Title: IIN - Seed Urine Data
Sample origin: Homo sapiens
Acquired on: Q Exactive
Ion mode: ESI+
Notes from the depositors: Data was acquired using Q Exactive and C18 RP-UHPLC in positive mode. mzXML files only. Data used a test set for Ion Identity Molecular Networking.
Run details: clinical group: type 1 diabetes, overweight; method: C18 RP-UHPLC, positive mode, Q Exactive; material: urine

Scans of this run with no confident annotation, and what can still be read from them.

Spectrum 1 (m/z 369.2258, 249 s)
(333.2049, 399) C20H29O4+ (loss of 2 H2O)
(315.1929, 571)
(297.1830, 464)
(292.1524, 318)
(273.1843, 178) C18H25O2+ (loss of C2H8O4)
(271.2058, 423) C19H27O+ (loss of CH6O5)
(217.1227, 267)
(201.1635, 173) C15H21+
(189.1639, 183) C14H21+
(189.0905, 172) C12H13O2+
(175.1481, 339) C13H19+
(175.1121, 181) C12H15O+
(171.1169, 326) C13H15+
(159.1169, 606) C12H15+
(149.0961, 328) C10H13O+
(147.1164, 464) C11H15+
(145.1011, 376) C11H13+
(138.1276, 276)
(135.1165, 302) C10H15+
(135.0806, 275) C9H11O+
(133.1010, 599) C10H13+
(131.0853, 347) C10H11+
(123.0805, 290) C8H11O+
(121.1012, 768) C9H13+
(119.0857, 740) C9H11+
(109.1011, 466) C8H13+
(107.0854, 866) C8H11+
(105.0699, 402) C8H9+
(99.0803, 182) C6H11O+
(97.0649, 165) C6H9O+
(95.0854, 893) C7H11+
(93.0698, 785) C7H9+
(85.0284, 889) C4H5O2+
(81.0700, 999) C6H9+
(79.0544, 349) C6H7+
(67.0544, 175) C5H7+
Result: Tentative composition C20H33O6+. Confidence 0.64.

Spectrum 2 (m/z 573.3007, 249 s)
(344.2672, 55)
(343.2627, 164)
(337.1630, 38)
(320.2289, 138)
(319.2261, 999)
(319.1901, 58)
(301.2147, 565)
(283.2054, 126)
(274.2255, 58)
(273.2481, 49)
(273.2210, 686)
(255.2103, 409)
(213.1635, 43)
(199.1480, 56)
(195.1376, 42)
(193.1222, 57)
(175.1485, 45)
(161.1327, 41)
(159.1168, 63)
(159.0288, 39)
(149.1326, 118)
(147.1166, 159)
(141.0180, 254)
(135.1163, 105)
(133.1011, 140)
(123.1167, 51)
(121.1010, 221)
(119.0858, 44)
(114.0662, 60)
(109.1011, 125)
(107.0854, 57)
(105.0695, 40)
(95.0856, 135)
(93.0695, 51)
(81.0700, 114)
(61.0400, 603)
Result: Formula candidates: C27H45N2O11+ 0.44. By mass alone: 159.1168 C12H15+, 149.1326 C11H17+, 147.1166 C11H15+, 135.1163 C10H15+, 133.1011 C10H13+, 123.1167 C9H15+, 121.1010 C9H13+, 114.0662 C4H8N3O+, 109.1011 C8H13+, 107.0854 C8H11+, 95.0856 C7H11+, 93.0695 C7H9+, 81.0700 C6H9+.

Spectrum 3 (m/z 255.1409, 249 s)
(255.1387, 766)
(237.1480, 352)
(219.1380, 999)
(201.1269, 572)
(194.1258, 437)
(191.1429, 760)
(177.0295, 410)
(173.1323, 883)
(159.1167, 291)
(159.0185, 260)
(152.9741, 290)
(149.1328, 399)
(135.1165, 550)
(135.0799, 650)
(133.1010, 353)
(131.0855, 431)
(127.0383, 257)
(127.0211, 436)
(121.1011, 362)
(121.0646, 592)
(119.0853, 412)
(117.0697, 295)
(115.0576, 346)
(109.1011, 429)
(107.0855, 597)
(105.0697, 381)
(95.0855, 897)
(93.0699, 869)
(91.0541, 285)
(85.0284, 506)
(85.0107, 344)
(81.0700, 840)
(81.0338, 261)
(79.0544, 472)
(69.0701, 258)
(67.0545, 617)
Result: Formula candidates: C14H23O2S+ 0.78. Assuming C14H23O2S+: fragment formulas: 219.1380 C14H19O2+, 201.1269 C14H17O+, 191.1429 C13H19O+, 173.1323 C13H17+, 159.1167 C12H15+, 149.1328 C11H17+, 135.1165 C10H15+, 135.0799 C9H11O+, 133.1010 C10H13+, 131.0855 C10H11+, 127.0211 C6H7OS+, 121.1011 C9H13+, 121.0646 C8H9O+, 119.0853 C9H11+, 117.0697 C9H9+, 115.0576 C6H11S+, 109.1011 C8H13+, 107.0855 C8H11+, 105.0697 C8H9+, 95.0855 C7H11+, 93.0699 C7H9+, 91.0541 C7H7+, 85.0284 C4H5O2+, 85.0107 C4H5S+, 81.0700 C6H9+, 81.0338 C5H5O+, 79.0544 C6H7+, 69.0701 C5H9+, 67.0545 C5H7+.

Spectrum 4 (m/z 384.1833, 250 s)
(306.1507, 175) C17H24NO2S+ (loss of C2H6O3)
(191.1086, 168)
(187.1485, 122) C14H19+
(185.1327, 164) C14H17+
(173.1327, 298) C13H17+
(173.0993, 285) C9H17OS+
(161.1327, 160) C12H17+
(161.0962, 148) C11H13O+
(160.0602, 790) C6H10NO4+
(159.1168, 188) C12H15+
(157.1012, 131) C12H13+
(147.1169, 204) C11H15+
(145.1015, 173) C11H13+
(142.0495, 213) C6H8NO3+
(135.1172, 131) C10H15+
(133.1011, 185) C10H13+
(131.0887, 491) C7H15S+
(125.0961, 304) C8H13O+
(123.0263, 125) C7H7S+
(121.1012, 220) C9H13+
(119.0855, 340) C9H11+
(114.0660, 158)
(114.0549, 525) C5H8NO2+
(109.1013, 278) C8H13+
(107.0854, 291) C8H11+
(105.0697, 189) C8H9+
(97.1012, 155) C7H13+
(95.0853, 339) C7H11+
(93.0697, 382) C7H9+
(91.0541, 161) C7H7+
(85.0284, 999) C4H5O2+
(83.0856, 151) C6H11+
(81.0699, 457) C6H9+
(79.0544, 246) C6H7+
(67.0544, 378) C5H7+
(60.0812, 202) C3H10N+
Result: Tentative composition C19H30NO5S+. Another ion of the same compound would help confirm this. Confidence 0.68.

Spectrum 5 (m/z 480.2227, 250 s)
(382.3458, 37)
(333.1440, 65)
(305.1966, 76) C15H29O6+
(304.1898, 999) C18H26NO3+
(273.1223, 34)
(269.2105, 49) C16H29O3+
(269.1561, 32)
(251.2002, 111) C16H27O2+
(233.1898, 29)
(225.1851, 29)
(221.1532, 100) C14H21O2+
(207.1744, 54) C14H23O+
(207.1383, 50) C13H19O2+
(203.1430, 47) C14H19O+
(189.1631, 38)
(171.0845, 39)
(170.0810, 113) C8H12NO3+
(161.1323, 71) C12H17+
(148.0757, 77) C9H10NO+
(141.0184, 40)
(140.0705, 46) C7H10NO2+
(137.0597, 71) C8H9O2+
(135.1167, 38)
(133.1011, 49) C10H13+
(123.0440, 88) C7H7O2+
(121.1011, 39)
(114.0662, 69)
(109.1010, 48) C8H13+
(95.0855, 61) C7H11+
(93.0697, 34)
(86.0965, 132) C5H12N+
(85.0284, 27)
(81.0699, 71) C6H9+
(69.0702, 35)
(67.0544, 28)
(61.0400, 103)
Result: Ion C24H34NO9+, likely [M+H]+ of C24H33NO9; structure open. This scan alone may not settle the call. Confidence 0.72.

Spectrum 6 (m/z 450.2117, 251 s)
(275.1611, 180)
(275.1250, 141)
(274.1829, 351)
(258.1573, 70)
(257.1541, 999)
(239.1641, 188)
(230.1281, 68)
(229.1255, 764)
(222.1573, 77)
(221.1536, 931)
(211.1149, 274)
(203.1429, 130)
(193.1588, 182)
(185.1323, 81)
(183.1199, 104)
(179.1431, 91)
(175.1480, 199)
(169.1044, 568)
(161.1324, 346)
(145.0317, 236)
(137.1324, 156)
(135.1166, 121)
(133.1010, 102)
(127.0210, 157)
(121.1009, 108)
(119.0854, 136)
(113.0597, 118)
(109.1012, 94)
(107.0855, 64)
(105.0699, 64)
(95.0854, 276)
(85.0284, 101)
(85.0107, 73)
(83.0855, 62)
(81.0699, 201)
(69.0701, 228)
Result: By mass alone: 161.1324 C12H17+, 137.1324 C10H17+, 135.1166 C10H15+, 133.1010 C10H13+, 121.1009 C9H13+, 119.0854 C9H11+, 113.0597 C6H9O2+, 109.1012 C8H13+, 107.0855 C8H11+, 105.0699 C8H9+, 95.0854 C7H11+, 85.0284 C4H5O2+, 83.0855 C6H11+, 81.0699 C6H9+, 69.0701 C5H9+.

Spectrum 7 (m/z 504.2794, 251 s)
(504.2795, 146) C24H42NO10+ (precursor)
(329.2516, 104)
(328.2476, 999) C18H34NO4+
(328.1852, 24)
(293.2099, 35)
(275.2000, 70) C18H27O2+
(269.1745, 153) C15H25O4+
(257.1889, 23)
(207.1011, 29)
(167.1429, 62) C11H19O+
(149.1324, 78) C11H17+
(144.1016, 30)
(143.0524, 25)
(141.0181, 35)
(133.1012, 21)
(121.1011, 34)
(119.0853, 21)
(114.0660, 27)
(109.1010, 21)
(107.0856, 47) C8H11+
(95.0854, 39)
(93.0699, 32)
(86.0318, 22)
(85.0284, 998) C4H5O2+
(83.0856, 71) C6H11+
(81.0700, 39)
(69.0702, 97) C5H9+
(67.0545, 22)
(61.0401, 39)
(60.0812, 119) C3H10N+
(57.0703, 21)
Result: Tentative composition C24H42NO10+. This scan alone may not settle the call. Confidence 0.78.

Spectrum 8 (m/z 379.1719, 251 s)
(379.1684, 56) C16H31N2O4S2+ (precursor)
(337.1624, 108) C14H29N2O3S2+ (loss of C2H2O)
(333.1665, 32)
(291.1545, 69) C13H27N2OS2+ (loss of C3H4O3)
(275.1252, 92) C12H23N2OS2+
(274.1289, 64) C13H24NOS2+
(273.1460, 50) C13H25N2S2+
(250.1292, 234) C11H24NOS2+
(248.1134, 190) C11H22NOS2+
(229.1223, 51)
(216.1409, 56) C11H22NOS+
(202.1262, 125) C10H20NOS+
(200.1104, 186) C10H18NOS+
(183.1183, 28)
(168.1381, 99) C10H18NO+
(159.1164, 30)
(157.1014, 50) C12H13+
(157.0680, 95) C8H13OS+
(146.0266, 111) C5H8NO2S+
(135.1167, 64) C10H15+
(130.0498, 155) C5H8NO3+
(129.0726, 30)
(125.0959, 201) C8H13O+
(118.0318, 155) C4H8NOS+
(115.0575, 459) C6H11S+
(114.0662, 32)
(107.0853, 29)
(95.0855, 74) C7H11+
(93.0698, 64) C7H9+
(92.0528, 228) C3H10NS+
(88.0392, 31)
(81.0698, 90) C6H9+
(76.0219, 64) C2H6NS+
(75.0265, 999) C3H7S+
(55.0547, 30)
(55.0184, 64) C3H3O+
Result: Ion C16H31N2O4S2+, likely [M+H]+ of C16H30N2O4S2; structure open. Likely class: Carboxylic acids and derivatives. Confidence 0.81.

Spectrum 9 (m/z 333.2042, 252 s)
(333.2045, 404) C20H29O4+ (precursor)
(315.1954, 310) C20H27O3+ (loss of H2O)
(255.1588, 779) C14H23O4+ (loss of C6H6)
(251.2005, 376) C16H27O2+ (loss of C4H2O2)
(237.1483, 828) C14H21O3+ (loss of C6H8O)
(219.1380, 699) C14H19O2+
(213.1479, 596) C12H21O3+
(201.1274, 285) C14H17O+
(195.1379, 999) C12H19O2+
(191.1065, 292) C12H15O2+
(187.1479, 246) C14H19+
(177.1271, 431) C12H17O+
(173.1321, 366) C13H17+
(171.1163, 236) C13H15+
(164.0373, 240)
(159.1167, 620) C12H15+
(151.0751, 493) C9H11O2+
(149.1323, 464) C11H17+
(149.0958, 304) C10H13O+
(147.1167, 238) C11H15+
(145.1010, 433) C11H13+
(135.1166, 331) C10H15+
(133.1011, 520) C10H13+
(131.0853, 358) C10H11+
(130.0499, 325)
(122.0269, 684)
(121.1009, 497) C9H13+
(119.0853, 439) C9H11+
(109.1012, 425) C8H13+
(107.0854, 412) C8H11+
(105.0699, 355) C8H9+
(95.0853, 645) C7H11+
(93.0696, 393) C7H9+
(85.0283, 481) C4H5O2+
(81.0699, 692) C6H9+
(67.0546, 345) C5H7+
Result: Tentative composition C20H29O4+. This scan alone may not settle the call. Confidence 0.76.

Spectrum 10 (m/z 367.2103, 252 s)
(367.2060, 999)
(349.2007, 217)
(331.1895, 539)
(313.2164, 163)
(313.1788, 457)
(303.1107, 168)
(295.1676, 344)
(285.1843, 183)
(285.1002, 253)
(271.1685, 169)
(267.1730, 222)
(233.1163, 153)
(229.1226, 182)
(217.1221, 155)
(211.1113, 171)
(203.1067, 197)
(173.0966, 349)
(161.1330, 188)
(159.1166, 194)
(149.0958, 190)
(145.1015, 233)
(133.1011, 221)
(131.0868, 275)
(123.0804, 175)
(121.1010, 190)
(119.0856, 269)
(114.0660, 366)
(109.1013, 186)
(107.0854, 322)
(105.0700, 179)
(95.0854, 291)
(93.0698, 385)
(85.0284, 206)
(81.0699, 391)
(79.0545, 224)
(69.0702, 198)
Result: Formula candidates: C20H31O6+ 0.82. Assuming C20H31O6+: assigned ions: 349.2007 C20H29O5+, 331.1895 C20H27O4+, 313.1788 C20H25O3+, 285.1843 C19H25O2+, 271.1685 C18H23O2+, 267.1730 C19H23O+, 233.1163 C14H17O3+, 217.1221 C14H17O2+, 203.1067 C13H15O2+, 173.0966 C12H13O+, 161.1330 C12H17+, 159.1166 C12H15+, 149.0958 C10H13O+, 145.1015 C11H13+, 133.1011 C10H13+, 123.0804 C8H11O+, 121.1010 C9H13+, 119.0856 C9H11+, 109.1013 C8H13+, 107.0854 C8H11+, 105.0700 C8H9+, 95.0854 C7H11+, 93.0698 C7H9+, 85.0284 C4H5O2+, 81.0699 C6H9+, 79.0545 C6H7+, 69.0702 C5H9+. Mass differences fit H2O to 349.2007, 2 H2O to 331.1895, 3 H2O to 313.1788.

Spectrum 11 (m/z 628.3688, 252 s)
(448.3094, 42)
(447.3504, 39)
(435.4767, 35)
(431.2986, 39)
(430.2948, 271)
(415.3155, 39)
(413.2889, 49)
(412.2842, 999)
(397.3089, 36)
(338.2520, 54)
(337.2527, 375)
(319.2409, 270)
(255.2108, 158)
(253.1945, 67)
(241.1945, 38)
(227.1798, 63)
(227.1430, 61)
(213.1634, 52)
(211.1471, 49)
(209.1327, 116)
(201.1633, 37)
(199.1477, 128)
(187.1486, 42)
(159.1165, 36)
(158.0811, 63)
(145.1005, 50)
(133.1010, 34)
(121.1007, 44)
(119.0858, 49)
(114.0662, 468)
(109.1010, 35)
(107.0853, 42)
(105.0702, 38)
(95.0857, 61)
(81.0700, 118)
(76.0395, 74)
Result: Ion C32H54NO11+, likely [M+H]+ of C32H53NO11; structure open.

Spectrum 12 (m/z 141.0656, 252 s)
(141.0656, 235) C6H9N2O2+ (precursor)
(135.0075, 125)
(124.0756, 58)
(116.9970, 87)
(107.0288, 115)
(98.9865, 55)
(98.0236, 999) C4H4NO2+ (loss of C2H5N)
(96.0806, 22)
(95.0854, 21)
(95.0603, 186) C5H7N2+ (loss of CH2O2)
(89.0183, 295)
(86.0181, 51)
(80.0129, 21)
(77.0129, 138) C4HN2+ (loss of C2H8O2)
(68.0077, 38)
(61.0400, 173)
(56.9652, 60)
Result: Ion C6H9N2O2+, likely [M+H]+ of C6H8N2O2; structure open. Confidence 0.73.

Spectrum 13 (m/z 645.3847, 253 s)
(433.3315, 270) C27H45O4+
(416.3249, 154)
(415.3203, 999) C27H43O3+
(398.3140, 78)
(397.3101, 599)
(379.2996, 249)
(361.2889, 103)
(355.2616, 105)
(323.2738, 94) C24H35+
(281.2256, 157) C21H29+
(269.1893, 73) C19H25O+
(255.2102, 99) C19H27+
(253.1945, 494) C19H25+
(215.1799, 104) C16H23+
(213.1635, 91) C16H21+
(201.1637, 89) C15H21+
(173.1324, 80) C13H17+
(161.1320, 89) C12H17+
(159.1165, 129) C12H15+
(159.1017, 197) C8H15O3+
(147.1167, 92) C11H15+
(145.1012, 100) C11H13+
(141.0906, 82) C8H13O2+
(141.0180, 102) C6H5O4+
(135.1168, 108) C10H15+
(133.1015, 89) C10H13+
(131.0699, 109) C6H11O3+
(121.1012, 74) C9H13+
(111.0803, 108) C7H11O+
(109.1011, 82) C8H13+
(107.0852, 112) C8H11+
(101.0597, 72) C5H9O2+
(95.0854, 101) C7H11+
(93.0699, 82) C7H9+
(83.0492, 103) C5H7O+
(81.0700, 149) C6H9+
Result: Tentative composition C33H57O12+. Confidence 0.59.

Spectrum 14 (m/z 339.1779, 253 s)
(339.1775, 386) C16H28NaO6+ (precursor)
(303.1588, 24)
(280.1617, 39)
(279.1584, 118) C16H23O4+ (loss of H5NaO2)
(197.0633, 22)
(195.1376, 23)
(177.1272, 70) C12H17O+
(159.1167, 47) C12H15+
(150.1357, 23)
(149.1324, 101) C11H17+
(144.1018, 29)
(135.1167, 70) C10H15+
(133.1009, 35)
(121.1009, 27)
(109.1010, 23)
(107.0854, 50) C8H11+
(95.0853, 28)
(93.0698, 64) C7H9+
(86.0317, 62)
(85.0284, 999) C4H5O2+
(81.0700, 52) C6H9+
(79.0543, 59) C6H7+
(67.0545, 27)
(60.0812, 103)
Result: Tentative composition C16H28NaO6+. Confidence 0.63.

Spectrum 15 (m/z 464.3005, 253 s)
(428.2808, 487) C26H38NO4+ (loss of 2 H2O)
(371.2587, 153) C24H35O3+ (loss of C2H7NO3)
(353.2474, 727) C24H33O2+
(335.2361, 579) C24H31O+
(307.2401, 138)
(289.1405, 346)
(289.1036, 880)
(253.1798, 377) C15H25O3+
(235.1692, 440) C15H23O2+
(227.1437, 143) C16H19O+
(209.1536, 135) C13H21O2+
(199.1482, 284) C15H19+
(175.1477, 277) C13H19+
(175.1112, 260) C12H15O+
(161.1327, 150) C12H17+
(149.1325, 291) C11H17+
(147.1167, 356) C11H15+
(145.1012, 259) C11H13+
(141.0181, 315) C6H5O4+
(133.1012, 408) C10H13+
(129.0180, 262) C5H5O4+
(123.0804, 151) C8H11O+
(121.1012, 272) C9H13+
(119.0851, 260) C9H11+
(114.0660, 999)
(109.1012, 264) C8H13+
(107.0855, 370) C8H11+
(105.0699, 309) C8H9+
(97.1011, 325) C7H13+
(95.0855, 695) C7H11+
(93.0697, 288) C7H9+
(85.0284, 149) C4H5O2+
(81.0699, 413) C6H9+
(76.0395, 295) C2H6NO2+
(67.0543, 136) C5H7+
(61.0401, 291)
Result: Ion C26H42NO6+, likely [M+H]+ of C26H41NO6; structure open. Likely class: Steroids and steroid derivatives. Confidence 0.92.

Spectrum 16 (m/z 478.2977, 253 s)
(478.2982, 589) C27H44NO4S+ (precursor)
(399.3454, 43)
(398.3412, 379) C27H44NO+ (loss of SO3)
(381.3343, 130)
(380.3308, 999) C27H42N+ (loss of H2O4S)
(284.2575, 35)
(256.0845, 157)
(249.1845, 62) C16H25O2+
(238.0741, 561)
(231.1741, 83) C16H23O+
(223.1691, 35)
(220.0637, 102) C8H14NO4S+
(207.1740, 39)
(202.0530, 42) C8H12NO3S+
(189.1637, 54) C14H21+
(187.1478, 35)
(172.0424, 332) C7H10NO2S+
(170.0809, 199) C8H12NO3+
(162.0760, 97) C6H12NO4+
(144.0653, 95) C6H10NO3+
(141.0179, 43) C6H5O4+
(140.0704, 270) C7H10NO2+
(135.1167, 31)
(133.1009, 53) C10H13+
(126.0548, 30)
(122.0599, 77) C7H8NO+
(121.1010, 33)
(119.0854, 34)
(109.1010, 34)
(96.0443, 85) C5H6NO+
(95.0853, 67) C7H11+
(94.0320, 67) C2H8NOS+
(93.0698, 43) C7H9+
(81.0700, 45) C6H9+
(77.0056, 97) C2H5OS+
(61.0400, 40)
Result: Tentative composition C27H44NO4S+. This scan alone may not settle the call. Confidence 0.81.
